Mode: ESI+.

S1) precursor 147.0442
strong (>30%): 119.0494 [C8H7O+ (loss of CO)] 147.0446 [C9H7O2+ precursor]
medium (5-30%): 128.0014 129.0550 137.0310 142.9858 143.9907
weak (<5%): 86.9540 120.0522
Call: Best ion formula, uncertain: C9H7O2+. (p = 0.89). Elutes at 65 s.

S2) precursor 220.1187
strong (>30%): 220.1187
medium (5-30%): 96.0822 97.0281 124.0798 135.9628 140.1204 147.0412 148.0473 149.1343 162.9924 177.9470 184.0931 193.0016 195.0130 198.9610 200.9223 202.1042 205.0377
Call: Composition C9H18NO5+; not identified further. This scan alone may not settle the call. Elutes at 65 s.

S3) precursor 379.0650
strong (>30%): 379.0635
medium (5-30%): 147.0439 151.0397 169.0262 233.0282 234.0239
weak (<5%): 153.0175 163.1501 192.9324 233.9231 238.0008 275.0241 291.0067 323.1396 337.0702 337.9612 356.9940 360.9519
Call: Best ion formula, uncertain: C15H16NaO10+. This scan alone may not settle the call. Elutes at 66 s.

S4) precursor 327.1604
strong (>30%): 145.0872 [C7H13O3+] 327.1608 [C20H23O4+ precursor]
medium (5-30%): 101.0595 [C5H9O2+] 127.0759 [C7H11O2+] 195.0859 213.0527 215.0811 239.0691 [C15H11O3+ (loss of C5H12O)] 241.0532 241.0862 [C15H13O3+ (loss of C5H10O)] 242.0074 253.0853 [C16H13O3+ (loss of C4H10O)] 255.0610 259.0898 269.1186 [C17H17O3+ (loss of C3H6O)] 271.0934 285.1142 [C17H17O4+ (loss of C3H6)] 297.1150 [C18H17O4+ (loss of C2H6)]
Call: Best ion formula, uncertain: C20H23O4+. (p = 0.87). Elutes at 66 s.
Structure candidates for C20H22O4 [M+H]+, most likely first: Dentatin, C=CC(C)(C)c1c2c(c(OC)c3ccc(=O)oc13)C=CC(C)(C)O2: 24% | Dehydrodieugenol, C=CCc1cc(OC)c(O)c(-c2cc(CC=C)cc(OC)c2O)c1: 7% | C=CCc1cc(O)c(O)c(-c2cc(CC=C)cc(OC)c2OC)c1: 3% | not listed: 66%

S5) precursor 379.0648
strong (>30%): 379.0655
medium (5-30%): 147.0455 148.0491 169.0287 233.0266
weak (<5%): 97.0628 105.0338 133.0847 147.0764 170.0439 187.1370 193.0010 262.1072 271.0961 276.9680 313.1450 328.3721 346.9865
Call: Best ion formula, uncertain: C15H16NaO10+. This scan alone may not settle the call. Elutes at 67 s.

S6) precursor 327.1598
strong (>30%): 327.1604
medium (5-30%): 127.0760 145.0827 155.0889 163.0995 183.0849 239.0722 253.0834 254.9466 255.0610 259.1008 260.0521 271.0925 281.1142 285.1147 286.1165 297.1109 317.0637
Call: Likely formula C20H22O4 ([M+H]+, ion C20H23O4+). Elutes at 67 s.

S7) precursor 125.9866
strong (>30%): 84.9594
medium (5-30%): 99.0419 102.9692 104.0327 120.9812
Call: Reads as calcium adduct ion (CaC3H4NO2+). This scan alone may not settle the call. (p = 0.85). Elutes at 68 s.

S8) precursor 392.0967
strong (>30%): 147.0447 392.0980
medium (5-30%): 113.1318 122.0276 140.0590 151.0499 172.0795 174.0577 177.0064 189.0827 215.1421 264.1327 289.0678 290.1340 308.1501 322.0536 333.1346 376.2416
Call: Composition C16H19NNaO9+; not identified further. This scan alone may not settle the call. Elutes at 68 s.

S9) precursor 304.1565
strong (>30%): 259.0959 [C15H15O4+ (loss of C2H7N)]
medium (5-30%): 98.0338 124.1637 136.0723 147.0441 [C9H7O2+] 150.9721 159.1029 [C8H15O3+] 183.0260 193.0596 216.1321 233.9816 238.9997 260.1040 263.9447 270.0047 275.0914 288.0533 289.0669
Call: Best ion formula, uncertain: C17H22NO4+. This scan alone may not settle the call. (p = 0.70). Elutes at 68 s.

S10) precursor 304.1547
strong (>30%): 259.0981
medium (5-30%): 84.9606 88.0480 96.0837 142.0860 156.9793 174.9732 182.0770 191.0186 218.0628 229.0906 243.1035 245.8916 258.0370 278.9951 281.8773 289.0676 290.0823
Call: Best ion formula, uncertain: C17H22NO4+. Elutes at 69 s.

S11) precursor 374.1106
strong (>30%): 147.0447 [C9H7O2+] 327.1595
medium (5-30%): 106.9656 119.0479 138.9977 199.9621 222.0704 242.0889 [C7H16NO8+] 256.1046 280.0522 285.1133 289.0354 [C14H9O7+ (loss of CH11NO3)] 315.0878 328.1609 329.1753 329.9478 341.0432 362.9325
Call: [M+NH4]+ of C15H16O10; a weak lead is Coumaroyl + C6H9O8, O=C(C=Cc1ccc(O)cc1)OC(C(=O)O)C(O)C(O)C(O)C(=O)O or something close to it. This scan alone may not settle the call. (p = 0.66). Elutes at 69 s.
Structure candidates for C15H16O10 [M+NH4]+, most likely first: Coumaroyl + C6H9O8, O=C(C=Cc1ccc(O)cc1)OC(C(=O)O)C(O)C(O)C(O)C(=O)O: 37% | O=C(C=Cc1ccc(OC(=O)C(O)CO)cc1)OOC(=O)C(O)CO: 3% | not listed: 60%

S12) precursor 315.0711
strong (>30%): 105.0327 [C7H5O+] 147.0301 [C5H7O5+] 149.0613 [C9H9O2+]
medium (5-30%): 84.0829 106.0389 122.0343 123.0410 154.0574 181.1041 195.0645 [C10H11O4+] 209.0308 [C6H9O8+] 235.1431 257.0464 284.0705 291.9026 294.9251 296.9072 307.1183
Call: Tentatively 2-benzoyloxy-3,4,5-trihydroxyhexanedioic acid, O=C(OC(C(=O)O)C(O)C(O)C(O)C(=O)O)c1ccccc1 (C13H14O9, [M+H]+). This scan alone may not settle the call. (p = 0.59). Elutes at 70 s.
Structure candidates for C13H14O9 [M+H]+, most likely first: 2-benzoyloxy-3,4,5-trihydroxyhexanedioic acid, O=C(OC(C(=O)O)C(O)C(O)C(O)C(=O)O)c1ccccc1: 59% | not listed: 41%

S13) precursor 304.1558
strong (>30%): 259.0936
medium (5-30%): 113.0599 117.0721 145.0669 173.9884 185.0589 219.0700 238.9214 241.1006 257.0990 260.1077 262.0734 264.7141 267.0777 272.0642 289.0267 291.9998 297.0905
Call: Best ion formula, uncertain: C17H22NO4+. This scan alone may not settle the call. Much of the strong signal is not assigned to this ion. Elutes at 71 s.

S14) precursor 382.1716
strong (>30%): 220.1186 [C9H18NO5+]
medium (5-30%): 90.0545 [C3H8NO2+] 147.0428 162.0765 [C6H12NO4+] 202.1072 [C9H16NO4+] 234.0511 252.0701 [C8H14NO8+] 380.2037
weak (<5%): 85.0258 149.0969 184.0967 [C9H14NO3+] 188.0540 222.1226 229.1056 356.8778 362.2592 380.0652 380.0904
Call: [M+H]+ of C15H27NO10; a weak lead is CC(C)(COC1OC(CO)C(O)C(O)C1O)C(O)C(=O)NCCC(=O)O or something close to it. (p = 0.52). Elutes at 72 s.
Structure candidates for C15H27NO10 [M+H]+, most likely first: CC(C)(COC1OC(CO)C(O)C(O)C1O)C(O)C(=O)NCCC(=O)O: 22% | not listed: 78%

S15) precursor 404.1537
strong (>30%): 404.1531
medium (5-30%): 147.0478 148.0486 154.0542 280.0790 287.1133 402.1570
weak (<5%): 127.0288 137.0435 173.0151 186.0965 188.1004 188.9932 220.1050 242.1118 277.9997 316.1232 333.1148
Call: Composition C15H27NNaO10+; not identified further. This ion alone may not settle the call. Elutes at 74 s.

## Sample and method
Source: Citrus sinensis
MS platform: maXis 4G
Preparation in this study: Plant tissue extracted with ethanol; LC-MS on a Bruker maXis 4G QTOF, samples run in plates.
Genotype: rootstock: Swingle
Material: Roots
Strain: Hamlin
Hlb disease rating: 1
Project: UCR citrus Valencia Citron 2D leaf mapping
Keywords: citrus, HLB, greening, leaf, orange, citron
